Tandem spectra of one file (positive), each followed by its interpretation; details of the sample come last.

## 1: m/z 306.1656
101.0725 = 42;
110.0596 = 34 C6H8NO+;
129.0654 = 66 C5H9N2O2+;
132.1017 = 100 C6H14NO2+;
147.0824 = 54;
173.1291 = 39 C8H17N2O2+;
175.0771 = 40;
288.1568 = 57 C12H22N3O5+;
289.0412 = 34;
306.1667 = 58 C12H24N3O6+ precursor
ID: Likely formula C12H23N3O6 ([M+H]+, ion C12H24N3O6+). This scan alone may not settle the call. Estimated probability 0.88. RT = 1.1 min.
Possible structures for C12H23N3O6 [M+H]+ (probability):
  Ser-Ser-Leu, CC(C)CC(NC(=O)C(CO)NC(=O)C(N)CO)C(=O)O, p=28%
  Ser-Ser-Ile, CCC(C)C(NC(=O)C(CO)NC(=O)C(N)CO)C(=O)O, p=9%
  something else, p=63%

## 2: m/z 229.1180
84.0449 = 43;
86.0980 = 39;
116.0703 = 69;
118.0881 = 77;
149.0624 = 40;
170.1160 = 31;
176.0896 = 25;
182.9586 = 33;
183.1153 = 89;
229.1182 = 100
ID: Ion formula probably C10H17N2O4+. RT = 1.8 min

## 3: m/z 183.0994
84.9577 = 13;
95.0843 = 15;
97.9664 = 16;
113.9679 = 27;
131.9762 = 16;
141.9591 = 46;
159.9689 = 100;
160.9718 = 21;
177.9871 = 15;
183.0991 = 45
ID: Reads as inorganic or metal-containing ion. This scan alone may not settle the call. Estimated probability 0.72. RT = 1.6 min

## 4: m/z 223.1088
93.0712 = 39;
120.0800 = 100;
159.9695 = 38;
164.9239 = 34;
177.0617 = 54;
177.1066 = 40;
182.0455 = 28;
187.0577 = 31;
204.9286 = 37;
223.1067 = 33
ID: [M+H]+ of C11H14N2O3; a weak lead is Glycyl-phenylalanine, NCC(=O)NC(Cc1ccccc1)C(=O)O or something close to it. RT = 1.1 min

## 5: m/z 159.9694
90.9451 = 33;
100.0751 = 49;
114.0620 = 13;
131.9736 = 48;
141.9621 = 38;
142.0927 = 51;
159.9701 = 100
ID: Ion formula probably C4H2NO4S+. This scan alone may not settle the call. RT = 1.0 min

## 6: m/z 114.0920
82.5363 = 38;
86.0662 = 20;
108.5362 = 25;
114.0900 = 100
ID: Ion formula probably C6H12NO+. This scan alone may not settle the call. RT = 1.1 min

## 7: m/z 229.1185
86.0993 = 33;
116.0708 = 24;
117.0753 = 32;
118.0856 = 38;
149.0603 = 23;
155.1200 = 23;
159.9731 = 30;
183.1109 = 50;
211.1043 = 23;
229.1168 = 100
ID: [M+H]+ of C10H16N2O4; a weak lead is Pyroglutamylvaline, CC(C)C(NC(=O)C1CCC(=O)N1)C(=O)O or something close to it. RT = 1.2 min

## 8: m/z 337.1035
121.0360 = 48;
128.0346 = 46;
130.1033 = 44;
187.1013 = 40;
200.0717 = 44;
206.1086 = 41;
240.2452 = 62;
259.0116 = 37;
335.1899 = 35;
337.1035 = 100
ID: Ion formula probably C18H18NaO5+. Another ion of the same compound would help confirm this. Some main peaks are unassigned, so the spectrum may be mixed. RT = 1.6 min

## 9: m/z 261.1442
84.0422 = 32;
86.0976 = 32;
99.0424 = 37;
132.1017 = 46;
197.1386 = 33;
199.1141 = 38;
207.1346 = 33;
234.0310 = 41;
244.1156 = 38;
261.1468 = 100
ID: Ion formula probably C11H21N2O5+. RT = 1.7 min

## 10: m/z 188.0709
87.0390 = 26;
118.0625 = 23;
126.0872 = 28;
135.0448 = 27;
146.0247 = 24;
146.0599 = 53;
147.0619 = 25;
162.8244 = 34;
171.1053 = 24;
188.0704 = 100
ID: Composition C11H10NO2+; not identified further. Some main peaks are unassigned, so the spectrum may be mixed. RT = 1.1 min

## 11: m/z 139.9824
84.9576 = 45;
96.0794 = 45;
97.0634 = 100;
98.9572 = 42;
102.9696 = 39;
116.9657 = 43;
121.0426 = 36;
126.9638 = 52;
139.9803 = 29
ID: Reads as inorganic or metal-containing ion. This scan alone may not settle the call. Estimated probability 0.70. RT = 1.7 min

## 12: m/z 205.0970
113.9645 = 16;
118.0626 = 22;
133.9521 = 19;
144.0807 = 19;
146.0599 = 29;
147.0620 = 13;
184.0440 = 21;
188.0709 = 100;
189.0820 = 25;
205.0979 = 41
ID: Likely formula C11H12N2O2 ([M+H]+, ion C11H13N2O2+). RT = 1.6 min

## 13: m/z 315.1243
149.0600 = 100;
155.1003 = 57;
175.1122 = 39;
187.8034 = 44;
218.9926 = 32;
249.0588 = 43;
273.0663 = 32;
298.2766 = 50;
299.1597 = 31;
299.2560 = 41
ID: Ion formula probably C18H19O5+. This scan alone may not settle the call. Some main peaks are unassigned, so the spectrum may be mixed. RT = 1.3 min

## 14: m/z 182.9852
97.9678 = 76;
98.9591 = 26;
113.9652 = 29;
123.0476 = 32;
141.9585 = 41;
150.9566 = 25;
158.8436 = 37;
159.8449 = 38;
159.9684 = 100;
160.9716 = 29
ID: Reads as inorganic or metal-containing ion. This scan alone may not settle the call. Estimated probability 0.78. RT = 1.1 min

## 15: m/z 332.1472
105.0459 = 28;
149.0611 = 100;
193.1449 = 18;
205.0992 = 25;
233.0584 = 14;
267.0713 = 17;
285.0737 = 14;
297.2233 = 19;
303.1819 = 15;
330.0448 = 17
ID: Ion formula probably C18H22NO5+. This scan alone may not settle the call. RT = 1.2 min

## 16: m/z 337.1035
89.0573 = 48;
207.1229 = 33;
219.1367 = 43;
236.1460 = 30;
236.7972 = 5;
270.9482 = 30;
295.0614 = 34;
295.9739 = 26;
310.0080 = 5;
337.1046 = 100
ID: Ion formula probably C18H18NaO5+. Another ion of the same compound would help confirm this. RT = 1.2 min

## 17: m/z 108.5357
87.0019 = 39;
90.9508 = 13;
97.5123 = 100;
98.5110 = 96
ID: Reads as inorganic or metal-containing ion. This scan alone may not settle the call. Estimated probability 0.78. RT = 1.5 min

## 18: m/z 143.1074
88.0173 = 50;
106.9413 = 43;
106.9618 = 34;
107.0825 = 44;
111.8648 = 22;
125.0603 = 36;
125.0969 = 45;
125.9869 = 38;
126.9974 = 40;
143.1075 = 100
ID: Ion formula probably C8H15O2+. RT = 1.5 min

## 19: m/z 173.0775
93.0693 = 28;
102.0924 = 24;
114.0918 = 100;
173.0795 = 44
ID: Ion formula probably C6H14NaO4+. Another ion of the same compound would help confirm this. Some main peaks are unassigned, so the spectrum may be mixed. RT = 1.7 min

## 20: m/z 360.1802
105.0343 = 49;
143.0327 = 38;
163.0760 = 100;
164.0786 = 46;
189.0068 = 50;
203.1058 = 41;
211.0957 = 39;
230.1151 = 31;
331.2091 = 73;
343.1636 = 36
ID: Ion formula probably C20H26NO5+. Some main peaks are unassigned, so the spectrum may be mixed. RT = 1.8 min

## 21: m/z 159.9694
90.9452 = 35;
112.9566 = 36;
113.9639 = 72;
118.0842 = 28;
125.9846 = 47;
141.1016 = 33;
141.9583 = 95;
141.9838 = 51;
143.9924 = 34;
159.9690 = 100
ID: Ion formula probably C4H2NO4S+. This scan alone may not settle the call. RT = 1.6 min

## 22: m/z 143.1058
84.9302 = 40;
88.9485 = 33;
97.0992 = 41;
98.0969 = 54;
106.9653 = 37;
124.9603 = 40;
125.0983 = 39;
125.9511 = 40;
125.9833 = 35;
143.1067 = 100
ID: Composition C8H15O2+; not identified further. This scan alone may not settle the call. RT = 1.5 min

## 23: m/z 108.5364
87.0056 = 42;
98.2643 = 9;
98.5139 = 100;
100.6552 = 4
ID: Reads as inorganic or metal-containing ion. This scan alone may not settle the call. Estimated probability 0.78. RT = 1.3 min

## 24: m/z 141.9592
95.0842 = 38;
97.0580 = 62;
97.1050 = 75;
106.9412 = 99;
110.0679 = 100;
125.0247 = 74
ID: Ion formula probably C4NO3S+. Another ion of the same compound would help confirm this. Some main peaks are unassigned, so the spectrum may be mixed. RT = 1.3 min

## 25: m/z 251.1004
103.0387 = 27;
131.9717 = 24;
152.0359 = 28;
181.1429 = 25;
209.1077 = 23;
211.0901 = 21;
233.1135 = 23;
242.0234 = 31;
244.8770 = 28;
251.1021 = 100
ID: Ion formula probably C10H16N2NaO4+. Another ion of the same compound would help confirm this. Some main peaks are unassigned, so the spectrum may be mixed. RT = 1.7 min

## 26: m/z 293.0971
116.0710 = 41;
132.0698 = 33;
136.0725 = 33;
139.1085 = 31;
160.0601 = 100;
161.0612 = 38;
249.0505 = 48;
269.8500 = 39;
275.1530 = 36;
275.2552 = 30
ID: Small ions: 116.0710 C5H10NO2+. No confident formula. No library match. RT = 1.5 min

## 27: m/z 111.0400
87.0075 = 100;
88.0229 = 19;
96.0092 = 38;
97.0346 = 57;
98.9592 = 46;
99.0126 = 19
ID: No confident formula. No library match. RT = 1.6 min

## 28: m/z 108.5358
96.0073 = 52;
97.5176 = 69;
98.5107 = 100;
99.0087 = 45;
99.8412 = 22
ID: Reads as inorganic or metal-containing ion. This scan alone may not settle the call. Estimated probability 0.65. RT = 1.6 min

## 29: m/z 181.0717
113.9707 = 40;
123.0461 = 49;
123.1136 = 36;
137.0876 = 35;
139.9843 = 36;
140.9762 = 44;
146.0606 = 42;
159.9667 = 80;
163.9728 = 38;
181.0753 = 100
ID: No confident formula. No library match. RT = 1.2 min

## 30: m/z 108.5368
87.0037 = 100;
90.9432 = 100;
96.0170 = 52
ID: Reads as inorganic or metal-containing ion. This scan alone may not settle the call. Estimated probability 0.78. RT = 1.3 min

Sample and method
Sample origin: Homo sapiens
Acquired on: maXis
Sample metadata: clinical group: healthy; treatment: personal products resumed; method: C18 positive ESI, maXis Q-TOF; time: week 8; material: skin swab, Face
Title: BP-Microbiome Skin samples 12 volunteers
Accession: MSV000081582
